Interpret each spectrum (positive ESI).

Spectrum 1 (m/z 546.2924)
479.2950=210
466.3141=298
285.2418=1000 C17H33O3+
225.1485=120 C13H21O3+
211.2052=278 C14H27O+
161.0960=121 C11H13O+
135.1166=192 C10H15+
127.0751=200 C7H11O2+
121.1003=179
119.0851=208 C9H11+
109.1011=426 C8H13+
107.0853=272 C8H11+
105.0694=121 C8H9+
95.0852=531 C7H11+
95.0489=124 C6H7O+
93.0696=217 C7H9+
85.0647=255 C5H9O+
81.0698=241 C6H9+
Best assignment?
Tentatively the lipid SQMG 14:0 (C23H44O11S, [M+NH4]+). RT = 9.6 min

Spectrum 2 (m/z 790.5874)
447.3460=43
233.1741=125 C12H25O4+
184.0731=76
175.1324=428 C9H19O3+
117.0907=1000 C6H13O2+
115.0751=189 C6H11O2+
101.0959=48 C6H13O+
99.0803=57 C6H11O+
What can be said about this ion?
Likely CC(O)COC(C)COC(C)COC(C)COC(C)COC(C)COC(C)COC(C)COC(C)COC(C)COC(C)COC(C)COC(C)CO (C39H80O14, [M+NH4]+). Likely class: Organooxygen compounds. RT = 10.1 min.
Chance of each structure for C39H80O14 [M+NH4]+: CC(O)COC(C)COC(C)COC(C)COC(C)COC(C)COC(C)COC(C)COC(C)COC(C)COC(C)COC(C)COC(C)CO (76%) | something else (24%)

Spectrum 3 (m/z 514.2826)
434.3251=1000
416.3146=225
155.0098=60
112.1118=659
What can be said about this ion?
Neutral losses: SO3 to 434.3251. By mass alone: 112.1118 C7H14N+. Candidate ion formulas, none certain: C26H46NO5P2+ (100% of fragment height). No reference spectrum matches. RT = 10.0 min

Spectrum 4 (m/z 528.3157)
257.1892=488 C18H25O+
239.1786=549 C18H23+
229.1945=427 C17H25+
215.1789=1000 C16H23+
173.1320=529 C13H17+
159.1164=556 C12H15+
147.1165=384 C11H15+
145.1008=566
133.1008=457
131.0853=560 C10H11+
121.1008=399
119.0853=540 C9H11+
107.0853=342 C8H11+
105.0696=472 C8H9+
95.0853=373 C7H11+
93.0696=399 C7H9+
82.0650=436
81.0698=339 C6H9+
What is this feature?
Best ion formula, uncertain: C27H46NO9+. RT = 9.7 min

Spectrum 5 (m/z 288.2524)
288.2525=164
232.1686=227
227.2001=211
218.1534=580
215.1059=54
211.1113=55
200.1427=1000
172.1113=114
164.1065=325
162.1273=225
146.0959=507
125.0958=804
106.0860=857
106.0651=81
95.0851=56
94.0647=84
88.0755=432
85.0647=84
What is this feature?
Tentatively Lauryl diethanolamide, CCCCCCCCCCCC(=O)N(CCO)CCO or a related isomer (C16H33NO3, [M+H]+). RT = 9.7 min

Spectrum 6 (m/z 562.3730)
562.3727=736 C32H52NO7+ precursor
178.1069=59 C7H16NO4+
132.1015=220 C6H14NO2+
104.1067=1000 C5H14NO+
86.0962=44 C5H12N+
Which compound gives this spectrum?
Best ion formula, uncertain: C32H52NO7+. Likely class: Glycerolipids. RT = 10.1 min

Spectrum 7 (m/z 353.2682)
335.2209=384
295.1892=1000 C17H27O4+
293.2103=131 C18H29O3+
277.1789=985
259.1685=584
249.1842=126 C16H25O2+
235.1686=253 C15H23O2+
231.1738=311
221.1531=136 C14H21O2+
217.1582=185
213.1633=185
177.1269=146 C12H17O+
175.1477=160 C13H19+
165.1270=121 C11H17O+
159.1165=165 C12H15+
109.1009=202 C8H13+
95.0853=113 C7H11+
85.1011=219 C6H13+
What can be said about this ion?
Likely formula C21H36O4 ([M+H]+, ion C21H37O4+). A better scan would help confirm this. RT = 9.8 min

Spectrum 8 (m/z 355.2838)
337.2747=378
263.2360=750 C18H31O+
245.2256=820 C18H29+
175.1476=248 C13H19+
163.1477=251 C12H19+
161.1320=364 C12H17+
147.1164=294 C11H15+
135.1163=274 C10H15+
133.1009=411
123.1166=398 C9H15+
121.1009=446
119.0852=274 C9H11+
109.1009=668 C8H13+
107.0853=396 C8H11+
95.0853=937 C7H11+
93.0696=321 C7H9+
83.0855=281 C6H11+
81.0698=1000 C6H9+
Annotation?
Likely formula C21H38O4 ([M+H]+, ion C21H39O4+). RT = 10.1 min

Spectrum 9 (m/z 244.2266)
244.2267=812 C14H30NO2+ precursor
227.2000=1000 C14H27O2+
226.2161=300 C14H28NO+
216.1376=42
183.1743=129 C12H23O+
123.1163=43 C9H15+
109.1009=252 C8H13+
107.0851=42 C8H11+
95.0852=305 C7H11+
85.1011=177 C6H13+
83.0854=100 C6H11+
81.0699=87 C6H9+
What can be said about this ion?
Tentatively N-lauroylethanolamine, CCCCCCCCCCCC(=O)NCCO or a related isomer (C14H29NO2, [M+H]+). Likely class: Organonitrogen compounds. RT = 9.8 min.
Chance of each structure for C14H29NO2 [M+H]+: N-lauroylethanolamine, CCCCCCCCCCCC(=O)NCCO (51%) | N-(3-hydroxypropyl)undecanamide, CCCCCCCCCCC(=O)NCCCO (11%) | 2-aminoethyl dodecanoate, CCCCCCCCCCCC(=O)OCCN (5%) | something else (33%)

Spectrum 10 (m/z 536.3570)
536.3571=833 C30H50NO7+ precursor
178.1070=65 C7H16NO4+
132.1016=236 C6H14NO2+
104.1067=1000 C5H14NO+
What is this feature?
Composition C30H50NO7+; not identified further. A better scan would help confirm this. RT = 9.9 min

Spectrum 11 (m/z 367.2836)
331.2627=350 C22H35O2+
313.2516=264 C22H33O+
301.2510=370 C21H33O+
254.1824=706
222.1566=536
175.1479=285 C13H19+
173.1321=284 C13H17+
161.1319=276 C12H17+
159.1164=267 C12H15+
145.1006=254
133.1007=298
121.1009=275
119.0853=401 C9H11+
109.1008=363 C8H13+
107.0853=324 C8H11+
105.0696=256 C8H9+
95.0852=312 C7H11+
85.1011=1000 C6H13+
Best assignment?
Best ion formula, uncertain: C22H39O4+. RT = 10.2 min

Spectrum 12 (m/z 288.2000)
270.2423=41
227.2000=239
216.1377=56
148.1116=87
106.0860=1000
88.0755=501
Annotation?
By mass alone: 106.0860 C4H12NO2+, 88.0755 C4H10NO+. Formula: undetermined. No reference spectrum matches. RT = 9.7 min

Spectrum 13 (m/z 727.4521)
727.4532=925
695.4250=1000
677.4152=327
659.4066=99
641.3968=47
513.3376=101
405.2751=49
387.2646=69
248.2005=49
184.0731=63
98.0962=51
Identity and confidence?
Neutral losses: CH4O to 695.4250. By mass alone: 98.0962 C6H12N+. Formula: undetermined. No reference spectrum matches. RT = 9.9 min

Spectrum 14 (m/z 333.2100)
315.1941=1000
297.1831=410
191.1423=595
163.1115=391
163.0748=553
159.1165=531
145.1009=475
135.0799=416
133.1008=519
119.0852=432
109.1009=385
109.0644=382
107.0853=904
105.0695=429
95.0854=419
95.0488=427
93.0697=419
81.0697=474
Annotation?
By mass alone: 159.1165 C12H15+, 119.0852 C9H11+, 109.1009 C8H13+, 109.0644 C7H9O+, 107.0853 C8H11+, 105.0695 C8H9+, 95.0854 C7H11+, 95.0488 C6H7O+, 93.0697 C7H9+, 81.0697 C6H9+. Formula: undetermined. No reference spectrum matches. RT = 9.8 min

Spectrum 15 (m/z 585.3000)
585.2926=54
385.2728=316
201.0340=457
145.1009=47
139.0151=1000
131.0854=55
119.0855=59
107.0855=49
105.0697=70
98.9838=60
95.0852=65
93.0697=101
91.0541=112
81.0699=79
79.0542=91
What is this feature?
By mass alone: 131.0854 C10H11+, 119.0855 C9H11+, 105.0697 C8H9+, 95.0852 C7H11+, 93.0697 C7H9+, 91.0541 C7H7+, 81.0699 C6H9+, 79.0542 C6H7+. Formula: undetermined. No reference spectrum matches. RT = 9.9 min

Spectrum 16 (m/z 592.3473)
592.3491=387 C32H50NO9+ precursor
574.4548=74
556.4374=48
352.2513=156
334.2402=259
282.1171=71 C10H20NO8+
190.0704=884 C7H12NO5+
184.0727=66
162.0754=56 C6H12NO4+
144.0652=1000 C6H10NO3+
134.0808=365 C5H12NO3+
130.0496=553 C5H8NO3+
124.0060=117
116.0704=156 C5H10NO2+
102.0549=63 C4H8NO2+
98.0598=53 C5H8NO+
95.0853=69 C7H11+
81.0698=59 C6H9+
Best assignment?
Best ion formula, uncertain: C32H50NO9+. A better scan would help confirm this. RT = 10.0 min

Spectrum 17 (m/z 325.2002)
293.1738=91 C17H25O4+
269.1373=208 C14H21O5+
237.1114=1000 C13H17O4+
209.1166=979 C12H17O3+
191.1054=54 C12H15O2+
181.0496=60 C9H9O4+
153.0544=80 C8H9O3+
147.1161=57 C11H15+
145.1008=49
135.1165=51 C10H15+
123.1166=52 C9H15+
121.1007=71
111.0436=66 C6H7O2+
109.1008=75 C8H13+
107.0852=62 C8H11+
95.0851=86 C7H11+
93.0698=65 C7H9+
81.0699=63 C6H9+
What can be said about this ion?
Likely formula C18H28O5 ([M+H]+, ion C18H29O5+). RT = 10.1 min

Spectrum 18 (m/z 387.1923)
369.2034=222
331.1290=1000 C17H24KO4+
275.0667=120 C13H16KO4+
175.0150=581 C8H8KO2+
171.1161=120 C13H15+
157.1008=126 C12H13+
145.1008=139
123.0799=123 C8H11O+
121.1009=142
119.0852=142 C9H11+
109.1010=222 C8H13+
109.0645=122 C7H9O+
107.0855=179 C8H11+
95.0852=195 C7H11+
95.0489=128 C6H7O+
93.0696=125 C7H9+
83.0492=159 C5H7O+
81.0698=144 C6H9+
Identity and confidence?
Best ion formula, uncertain: C21H32KO4+. A better scan would help confirm this. RT = 9.5 min

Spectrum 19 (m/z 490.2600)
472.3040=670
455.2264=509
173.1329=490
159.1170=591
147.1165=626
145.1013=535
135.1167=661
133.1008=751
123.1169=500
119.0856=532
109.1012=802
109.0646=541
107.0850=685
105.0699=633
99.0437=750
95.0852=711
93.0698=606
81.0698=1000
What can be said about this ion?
By mass alone: 159.1170 C12H15+, 147.1165 C11H15+, 135.1167 C10H15+, 123.1169 C9H15+, 119.0856 C9H11+, 109.1012 C8H13+, 109.0646 C7H9O+, 107.0850 C8H11+, 105.0699 C8H9+, 99.0437 C5H7O2+, 95.0852 C7H11+, 93.0698 C7H9+, 81.0698 C6H9+. Formula: undetermined. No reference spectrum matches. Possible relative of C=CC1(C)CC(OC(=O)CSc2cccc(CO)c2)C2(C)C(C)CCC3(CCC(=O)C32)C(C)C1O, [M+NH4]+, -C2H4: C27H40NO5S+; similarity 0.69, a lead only. RT = 9.9 min

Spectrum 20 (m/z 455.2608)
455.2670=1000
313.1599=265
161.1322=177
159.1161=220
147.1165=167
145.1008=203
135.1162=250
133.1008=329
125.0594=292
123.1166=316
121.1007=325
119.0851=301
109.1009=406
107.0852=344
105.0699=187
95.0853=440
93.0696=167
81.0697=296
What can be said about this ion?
By mass alone: 161.1322 C12H17+, 159.1161 C12H15+, 147.1165 C11H15+, 135.1162 C10H15+, 125.0594 C7H9O2+, 123.1166 C9H15+, 119.0851 C9H11+, 109.1009 C8H13+, 107.0852 C8H11+, 105.0699 C8H9+, 95.0853 C7H11+, 93.0696 C7H9+, 81.0697 C6H9+. Candidate ion formulas, none certain: C28H39O3S+ (95% of fragment height); C22H40NaO8+ (95% of fragment height). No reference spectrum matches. RT = 10.2 min

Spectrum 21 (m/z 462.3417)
462.3413=912 C24H48NO7+ precursor
132.1014=168 C6H14NO2+
109.1011=56 C8H13+
107.0852=49 C8H11+
104.1067=1000 C5H14NO+
95.0855=61 C7H11+
86.0963=43 C5H12N+
81.0698=52 C6H9+
Best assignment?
Tentatively LDGCC 14:0, CCCCCCCCCCCCCC(=O)OCC(O)COC(OCC[N+](C)(C)C)C(=O)[O-] or a related isomer (C24H47NO7, [M+H]+). RT = 10.0 min.
Chance of each structure for C24H47NO7 [M+H]+: LDGCC 14:0, CCCCCCCCCCCCCC(=O)OCC(O)COC(OCC[N+](C)(C)C)C(=O)[O-] (44%) | something else (56%)

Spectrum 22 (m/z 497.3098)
193.1580=137 C13H21O+
159.1168=92 C12H15+
155.0701=133 C8H11O3+
151.1115=100 C10H15O+
145.1008=112
135.0800=120 C9H11O+
127.0751=92 C7H11O2+
123.1163=126 C9H15+
121.1010=135
109.1009=1000 C8H13+
109.0645=129 C7H9O+
107.0853=171 C8H11+
95.0852=97 C7H11+
95.0489=168 C6H7O+
93.0696=143 C7H9+
85.0648=85 C5H9O+
83.0491=98 C5H7O+
81.0699=146 C6H9+
Best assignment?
Likely formula C27H44O8 ([M+H]+, ion C27H45O8+). RT = 9.6 min

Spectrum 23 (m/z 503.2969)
503.2949=1000 C27H44NaO7+ precursor
485.2863=98 C27H42NaO6+
271.1295=387 C15H20NaO3+
169.0859=47 C9H13O3+
161.0960=40 C11H13O+
159.1170=41 C12H15+
153.0907=41 C9H13O2+
149.0957=42 C10H13O+
133.1011=86
123.0800=44 C8H11O+
121.1012=49
119.0854=41 C9H11+
111.0804=41 C7H11O+
109.1010=83 C8H13+
107.0852=88 C8H11+
105.0695=41 C8H9+
95.0852=104 C7H11+
81.0699=110 C6H9+
Best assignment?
Best ion formula, uncertain: C27H44NaO7+. RT = 10.3 min

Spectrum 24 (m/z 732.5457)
447.3437=53
233.1743=133 C12H25O4+
184.0726=59
175.1324=402 C9H19O3+
117.0907=1000 C6H13O2+
115.0751=188 C6H11O2+
101.0959=50 C6H13O+
99.0801=51 C6H11O+
Best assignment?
Likely PPG (12), CC(O)COC(C)COC(C)COC(C)COC(C)COC(C)COC(C)COC(C)COC(C)COC(C)COC(C)COC(C)CO (C36H74O13, [M+NH4]+). Likely class: Organooxygen compounds. RT = 9.8 min.
Chance of each structure for C36H74O13 [M+NH4]+: PPG (12), CC(O)COC(C)COC(C)COC(C)COC(C)COC(C)COC(C)COC(C)COC(C)COC(C)COC(C)COC(C)CO (89%) | something else (11%)

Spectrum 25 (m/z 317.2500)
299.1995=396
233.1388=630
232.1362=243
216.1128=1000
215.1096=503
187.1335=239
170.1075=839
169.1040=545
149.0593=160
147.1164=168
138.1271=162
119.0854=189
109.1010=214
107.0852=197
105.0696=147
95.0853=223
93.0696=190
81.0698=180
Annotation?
By mass alone: 109.1010 C8H13+, 107.0852 C8H11+, 105.0696 C8H9+, 95.0853 C7H11+, 93.0696 C7H9+, 81.0698 C6H9+. Formula: undetermined. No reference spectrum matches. RT = 9.9 min
